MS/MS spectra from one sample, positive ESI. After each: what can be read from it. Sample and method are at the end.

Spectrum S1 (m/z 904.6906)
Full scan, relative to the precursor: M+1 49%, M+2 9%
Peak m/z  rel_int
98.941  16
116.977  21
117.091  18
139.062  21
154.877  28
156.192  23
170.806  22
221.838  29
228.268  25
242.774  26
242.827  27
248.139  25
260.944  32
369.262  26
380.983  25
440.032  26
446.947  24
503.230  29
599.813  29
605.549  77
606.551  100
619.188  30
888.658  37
Tentative composition C46H98NO15+. A better scan would help confirm this. Eluted at 201 s. CE 35.

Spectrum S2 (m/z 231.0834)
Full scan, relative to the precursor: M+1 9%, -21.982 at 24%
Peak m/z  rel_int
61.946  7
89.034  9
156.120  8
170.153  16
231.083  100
The ion is C8H16NaO6+. Another ion of the same compound would help confirm this. Eluted at 205 s. CE 35.

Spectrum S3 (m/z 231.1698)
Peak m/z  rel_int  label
61.039  61
89.034  46  C2H5N2O2+
170.153  100  C10H20NO+ (CH3NO2 lost)
216.852  47
222.805  48
The ion is C11H23N2O3+. A better scan would help confirm this. The spectrum may be mixed. Eluted at 206 s. CE 35.

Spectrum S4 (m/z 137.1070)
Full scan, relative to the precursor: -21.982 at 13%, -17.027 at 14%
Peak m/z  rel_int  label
65.090  4
95.060  14  C5H7N2+ (C3H6 lost)
96.068  9
122.084  5  C7H10N2+•
137.107  100  C8H13N2+ (precursor)
[M+H]+ of C8H12N2; best candidate, uncertain: 2-Isopropyl-5-methylpyrazine, Cc1cnc(C(C)C)cn1. Eluted at 206 s. CE 35.
Structure candidates for C8H12N2 [M+H]+, most likely first: 0.51 2-Isopropyl-5-methylpyrazine, Cc1cnc(C(C)C)cn1 | 0.05 4-(cyclopropylmethyl)-5-methyl-1H-imidazole, Cc1[nH]cnc1CC1CC1 | 0.44 not listed

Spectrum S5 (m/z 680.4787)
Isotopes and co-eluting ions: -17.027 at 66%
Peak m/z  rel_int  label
87.044  12
89.059  29
121.014  11
133.085  13
148.814  11
160.867  9
215.831  9
229.043  11
241.019  9
327.077  17  C18H16O4P+
383.140  33  C22H24O4P+
391.821  10
439.202  76  C26H32O4P+
495.265  100  C30H40O4P+
551.327  43  C34H48O4P+
607.390  53  C38H56O4P+ (C4H11N lost)
663.453  66  C42H64O4P+ (NH3 lost)
Ion C42H67NO4P+, likely [M+NH4]+ of C42H63O4P; structure open. Class: Organic phosphoric acids and derivatives. Eluted at 206 s. CE 35.
Structure candidates for C42H63O4P [M+NH4]+, most likely first: 0.30 Tris(2,4-di-tert-butylphenyl)phosphate, CC(C)(C)c1ccc(OP(=O)(Oc2ccc(C(C)(C)C)cc2C(C)(C)C)Oc2ccc(C(C)(C)C)cc2C(C)(C)C)c(C(C)(C)C)c1 | 0.70 not listed

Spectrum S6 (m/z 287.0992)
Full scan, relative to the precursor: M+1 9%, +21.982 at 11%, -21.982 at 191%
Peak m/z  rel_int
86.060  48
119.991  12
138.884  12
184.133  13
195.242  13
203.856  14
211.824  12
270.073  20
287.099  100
Tentative composition C13H16N2NaO4+. A better scan would help confirm this. Eluted at 208 s. CE 35.

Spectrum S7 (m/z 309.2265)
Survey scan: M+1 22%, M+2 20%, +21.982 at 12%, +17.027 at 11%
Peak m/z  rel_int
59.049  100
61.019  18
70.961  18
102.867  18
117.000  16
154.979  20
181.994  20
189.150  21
[M+H]+ of C15H32O6; best candidate, uncertain: PPG (5), CC(O)COC(C)COC(C)COC(C)COC(C)CO. Eluted at 203 s. CE 35.

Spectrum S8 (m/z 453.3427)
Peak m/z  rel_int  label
89.059  11
100.112  15  C6H14N+
182.153  8  C11H20NO+
209.164  10  C12H21N2O+
210.148  16  C12H20NO2+
257.318  9
335.137  8
377.011  8
395.363  10
435.330  18  C24H43N4O3+ (H2O lost)
453.343  100  C24H45N4O4+ (precursor)
Tentative composition C24H45N4O4+. Eluted at 210 s. CE 35.

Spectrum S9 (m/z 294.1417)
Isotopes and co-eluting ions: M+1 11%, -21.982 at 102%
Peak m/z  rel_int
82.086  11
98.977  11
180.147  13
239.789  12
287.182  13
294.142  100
Tentative composition C12H21N3NaO4+. Another ion of the same compound would help confirm this. Eluted at 209 s. CE 35.

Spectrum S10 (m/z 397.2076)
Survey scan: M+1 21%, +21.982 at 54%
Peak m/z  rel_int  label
97.039  8  C4H5N2O+
128.070  100  C6H10NO2+
140.034  5  C6H6NO3+
156.065  7  C7H10NO3+
167.117  13  C9H15N2O+
241.117  8  C11H17N2O4+
269.112  19  C12H17N2O5+
326.133  9  C14H20N3O6+ (C4H9N lost)
337.249  10
379.197  13  C18H27N4O5+ (H2O lost)
Tentative composition C18H29N4O6+. Eluted at 204 s. CE 35.

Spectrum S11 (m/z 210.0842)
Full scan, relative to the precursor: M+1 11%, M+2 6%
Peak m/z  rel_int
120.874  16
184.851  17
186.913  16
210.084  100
Tentative composition C7H13N3NaO3+. Another ion of the same compound would help confirm this. Eluted at 208 s. CE 35.

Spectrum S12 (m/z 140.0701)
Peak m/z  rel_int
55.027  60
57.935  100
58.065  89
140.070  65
Tentative composition C7H10NO2+. Some main peaks are unassigned, so the spectrum may be mixed. The spectrum may be mixed. Eluted at 204 s. CE 35.

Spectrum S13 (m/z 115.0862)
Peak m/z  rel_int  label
64.078  9
68.722  8
70.065  100  C4H8N+ (CH3NO lost)
103.700  9
107.838  11
The ion is C5H11N2O+. May be an in-source fragment. Eluted at 207 s. CE 35.

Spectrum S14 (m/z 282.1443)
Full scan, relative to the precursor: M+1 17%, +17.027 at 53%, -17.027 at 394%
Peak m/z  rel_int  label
70.065  100  C4H8N+
134.096  15  C9H12N+
183.076  22  C8H11N2O3+ (C5H9NO lost)
253.155  9
Tentative composition C13H20N3O4+. Eluted at 211 s. CE 35.

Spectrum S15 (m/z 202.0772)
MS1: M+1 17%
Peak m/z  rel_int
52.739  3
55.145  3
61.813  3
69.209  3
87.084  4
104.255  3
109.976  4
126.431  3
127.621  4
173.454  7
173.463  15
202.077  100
Reads as inorganic or metal-containing ion. A better scan would help confirm this. Eluted at 208 s. CE 35.

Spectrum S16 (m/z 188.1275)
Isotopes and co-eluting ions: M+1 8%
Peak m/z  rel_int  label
55.054  10  C4H7+
86.060  18  C4H8NO+
112.075  4  C6H10NO+ (C3H8O2 lost)
127.099  6
142.122  100  C8H16NO+ (CH2O2 lost)
188.127  25  C9H18NO3+ (precursor)
Likely 4-methyl-2-(2-oxopropylamino)pentanoic acid, CC(=O)CNC(CC(C)C)C(=O)O or a close isomer (C9H17NO3, [M+H]+). Eluted at 204 s. CE 35.
Structure candidates for C9H17NO3 [M+H]+, most likely first: 0.73 4-methyl-2-(2-oxopropylamino)pentanoic acid, CC(=O)CNC(CC(C)C)C(=O)O | 0.06 CC(C)CC(NC(C)C=O)C(=O)O | 0.21 not listed

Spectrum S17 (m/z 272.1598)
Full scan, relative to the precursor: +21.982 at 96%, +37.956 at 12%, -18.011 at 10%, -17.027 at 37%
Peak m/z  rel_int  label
58.908  6
62.964  5
72.910  6
86.060  100  C4H8NO+
94.106  6
116.991  5
117.972  5
131.081  66  C5H11N2O2+
Tentative composition C12H22N3O4+. Eluted at 208 s. CE 35.

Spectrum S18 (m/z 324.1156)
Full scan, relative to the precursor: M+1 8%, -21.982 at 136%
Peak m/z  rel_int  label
62.070  7
144.924  6
147.191  6
155.043  7
221.089  10  C9H14N2NaO3+
243.895  6
267.095  17  C10H16N2NaO5+ (C2H3NO lost)
324.116  100  C12H19N3NaO6+ (precursor)
Ion C12H19N3NaO6+, likely [M+Na]+ of C12H19N3O6; structure open. Eluted at 211 s. CE 35.
Structure candidates for C12H19N3O6 [M+Na]+, most likely first: 0.50 Glypromate, NCC(=O)N1CCCC1C(=O)NC(CCC(=O)O)C(=O)O | 0.50 not listed

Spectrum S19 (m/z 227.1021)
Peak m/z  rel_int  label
63.981  9
70.065  10  C4H8N+
72.028  7
81.943  7
82.065  9  C5H8N+
84.080  9  C5H10N+
92.956  8
100.112  22
102.936  7
120.990  9
128.070  100  C6H10NO2+ (C4H5NO2 lost)
154.834  9
165.934  7
Ion C10H15N2O4+, likely [M+H]+ of C10H14N2O4; structure open. Eluted at 211 s. CE 35.

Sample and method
Species: Homo sapiens
MS platform: Obitrap ID-X Tribrid
Material: tibial bone
Time: 2-10 days (fresh, pre-placement)
Decomposition stage: Fresh
Clinical group: deceased body donor
Method: HILIC, positive ESI, metabolomics
Project: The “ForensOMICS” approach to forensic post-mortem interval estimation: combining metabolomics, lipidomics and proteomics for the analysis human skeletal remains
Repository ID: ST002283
